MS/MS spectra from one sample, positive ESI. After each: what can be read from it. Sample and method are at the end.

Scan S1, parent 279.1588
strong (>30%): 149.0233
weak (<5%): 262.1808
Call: Ion C16H23O4+, likely [M+H]+ of C16H22O4; structure open. Confidence 0.88. Retention 20.2 min.
Candidates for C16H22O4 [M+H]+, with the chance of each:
Diisobutyl phthalate, CC(C)COC(=O)c1ccccc1C(=O)OCC(C)C: 17%
Dibutyl phthalate, CCCCOC(=O)c1ccccc1C(=O)OCCCC: 9%
Octyl hydrogen phthalate, CCCCCCCCOC(=O)c1ccccc1C(=O)O: 8%
2-Methyl butyl propyl phthalate, CCCOC(=O)c1ccccc1C(=O)OCC(C)CC: 3%
something else: 63%
Peak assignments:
149.0233 C8H5O3+

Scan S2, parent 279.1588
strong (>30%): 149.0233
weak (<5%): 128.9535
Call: Ion C16H23O4+, likely [M+H]+ of C16H22O4; structure open. This scan alone may not settle the call. Confidence 0.89. Retention 20.7 min.
Candidates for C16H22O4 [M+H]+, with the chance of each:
Diisobutyl phthalate, CC(C)COC(=O)c1ccccc1C(=O)OCC(C)C: 24%
Octyl hydrogen phthalate, CCCCCCCCOC(=O)c1ccccc1C(=O)O: 6%
Dibutyl phthalate, CCCCOC(=O)c1ccccc1C(=O)OCCCC: 6%
something else: 64%
Peak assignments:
149.0233 C8H5O3+

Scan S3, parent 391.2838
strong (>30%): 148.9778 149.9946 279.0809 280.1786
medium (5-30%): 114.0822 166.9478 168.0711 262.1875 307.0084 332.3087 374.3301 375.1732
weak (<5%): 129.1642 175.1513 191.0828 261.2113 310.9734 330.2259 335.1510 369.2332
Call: Ion formula probably C24H39O4+. This scan alone may not settle the call. Much of the strong signal is not assigned to this ion. Retention 20.3 min.

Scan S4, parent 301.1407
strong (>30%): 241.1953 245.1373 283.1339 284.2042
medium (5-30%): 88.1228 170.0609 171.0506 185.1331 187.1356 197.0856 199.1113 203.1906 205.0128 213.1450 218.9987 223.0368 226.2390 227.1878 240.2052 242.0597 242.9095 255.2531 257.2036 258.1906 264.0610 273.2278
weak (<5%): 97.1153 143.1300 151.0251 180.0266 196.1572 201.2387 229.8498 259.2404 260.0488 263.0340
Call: Ion formula C16H22NaO4+; adduct and structure open. Another ion of the same compound would help confirm this. Much of the strong signal is not assigned to this ion. Retention 21.5 min.

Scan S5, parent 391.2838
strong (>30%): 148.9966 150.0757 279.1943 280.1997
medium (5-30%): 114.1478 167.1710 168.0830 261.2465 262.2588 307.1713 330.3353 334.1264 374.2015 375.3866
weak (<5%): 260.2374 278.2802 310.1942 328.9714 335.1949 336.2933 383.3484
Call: Ion formula probably C24H39O4+. Much of the strong signal is not assigned to this ion. Retention 21.1 min.

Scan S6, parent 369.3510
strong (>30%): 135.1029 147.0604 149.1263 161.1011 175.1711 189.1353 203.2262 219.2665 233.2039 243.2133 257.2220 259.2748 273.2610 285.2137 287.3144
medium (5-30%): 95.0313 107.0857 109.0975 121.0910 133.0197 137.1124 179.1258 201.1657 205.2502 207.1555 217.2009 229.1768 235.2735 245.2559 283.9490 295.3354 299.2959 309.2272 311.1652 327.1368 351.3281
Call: Ion formula C27H45+; adduct and structure open. This scan alone may not settle the call. Much of the strong signal is not assigned to this ion. Retention 20.1 min.

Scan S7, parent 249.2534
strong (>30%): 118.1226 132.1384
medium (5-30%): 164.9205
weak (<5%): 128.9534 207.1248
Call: Fragments with one fitting formula: 132.1384 C7H18NO+, 118.1226 C6H16NO+. No confident formula. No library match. Retention 20.0 min.

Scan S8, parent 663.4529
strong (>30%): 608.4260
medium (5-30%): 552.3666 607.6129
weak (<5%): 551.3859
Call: Ion formula C42H64O4P+; adduct and structure open. This scan alone may not settle the call. Retention 21.2 min.

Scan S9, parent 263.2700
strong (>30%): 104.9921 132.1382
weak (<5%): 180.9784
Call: Ion formula probably C14H35N2O2+. This scan alone may not settle the call. Confidence 0.63. Retention 21.7 min.
Peak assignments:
132.1382 C7H18NO+

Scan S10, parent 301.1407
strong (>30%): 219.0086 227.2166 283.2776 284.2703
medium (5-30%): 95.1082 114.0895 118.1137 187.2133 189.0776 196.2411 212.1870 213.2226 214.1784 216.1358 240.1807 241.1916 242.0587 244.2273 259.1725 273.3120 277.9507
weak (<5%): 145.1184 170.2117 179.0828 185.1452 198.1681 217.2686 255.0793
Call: Ion formula C16H22NaO4+; adduct and structure open. Another ion of the same compound would help confirm this. Much of the strong signal is not assigned to this ion. Retention 20.5 min.

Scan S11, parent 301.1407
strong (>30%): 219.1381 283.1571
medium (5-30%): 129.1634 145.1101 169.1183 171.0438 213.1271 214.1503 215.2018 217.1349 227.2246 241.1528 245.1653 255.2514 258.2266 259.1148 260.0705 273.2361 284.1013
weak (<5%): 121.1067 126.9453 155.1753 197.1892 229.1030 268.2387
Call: Ion formula probably C16H22NaO4+. Much of the strong signal is not assigned to this ion. Retention 20.8 min.

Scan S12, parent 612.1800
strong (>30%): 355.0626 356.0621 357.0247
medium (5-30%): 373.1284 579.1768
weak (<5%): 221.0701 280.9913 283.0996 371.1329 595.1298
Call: Reads as siloxane background ion. This scan alone may not settle the call. Confidence 0.87. Retention 20.5 min.

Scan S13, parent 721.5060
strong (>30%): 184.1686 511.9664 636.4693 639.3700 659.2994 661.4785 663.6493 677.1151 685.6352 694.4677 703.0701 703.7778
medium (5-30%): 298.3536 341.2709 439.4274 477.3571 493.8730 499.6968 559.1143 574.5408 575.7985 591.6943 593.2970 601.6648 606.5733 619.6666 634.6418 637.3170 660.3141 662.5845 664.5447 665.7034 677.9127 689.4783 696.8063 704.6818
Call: Ion formula probably C38H73O12+. This scan alone may not settle the call. Retention 21.6 min.

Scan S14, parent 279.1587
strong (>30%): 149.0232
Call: Ion C16H23O4+, likely [M+H]+ of C16H22O4; structure open. Confidence 0.78. Retention 19.8 min.
Candidates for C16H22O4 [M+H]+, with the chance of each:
Dibutyl phthalate, CCCCOC(=O)c1ccccc1C(=O)OCCCC: 30%
Diisobutyl phthalate, CC(C)COC(=O)c1ccccc1C(=O)OCC(C)C: 7%
Octyl hydrogen phthalate, CCCCCCCCOC(=O)c1ccccc1C(=O)O: 7%
something else: 56%
Peak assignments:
149.0232 C8H5O3+

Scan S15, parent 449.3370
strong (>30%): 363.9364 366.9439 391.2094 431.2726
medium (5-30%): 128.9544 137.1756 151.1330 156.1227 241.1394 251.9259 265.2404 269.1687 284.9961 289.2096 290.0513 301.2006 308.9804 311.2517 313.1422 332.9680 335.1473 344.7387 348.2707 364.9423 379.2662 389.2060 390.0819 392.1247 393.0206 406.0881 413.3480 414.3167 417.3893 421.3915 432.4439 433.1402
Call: Ion formula probably C26H45N2O4+. This scan alone may not settle the call. Much of the strong signal is not assigned to this ion. Retention 20.3 min.

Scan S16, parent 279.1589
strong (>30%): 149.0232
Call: Ion C16H23O4+, likely [M+H]+ of C16H22O4; structure open. Class: Benzene and substituted derivatives. Confidence 0.87. Retention 21.4 min.
Candidates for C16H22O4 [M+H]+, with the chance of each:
Diisobutyl phthalate, CC(C)COC(=O)c1ccccc1C(=O)OCC(C)C: 18%
Dibutyl phthalate, CCCCOC(=O)c1ccccc1C(=O)OCCCC: 10%
MEHP, CCCCC(CC)COC(=O)c1ccccc1C(=O)O: 7%
Octyl hydrogen phthalate, CCCCCCCCOC(=O)c1ccccc1C(=O)O: 7%
something else: 58%
Peak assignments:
149.0232 C8H5O3+

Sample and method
Instrument: LTQ Velos ETD
Study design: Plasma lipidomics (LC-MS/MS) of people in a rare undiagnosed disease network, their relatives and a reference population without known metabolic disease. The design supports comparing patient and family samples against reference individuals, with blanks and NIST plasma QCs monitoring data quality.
Run details: method: LC-MS/MS lipidomics positive mode; run type: blank
Study: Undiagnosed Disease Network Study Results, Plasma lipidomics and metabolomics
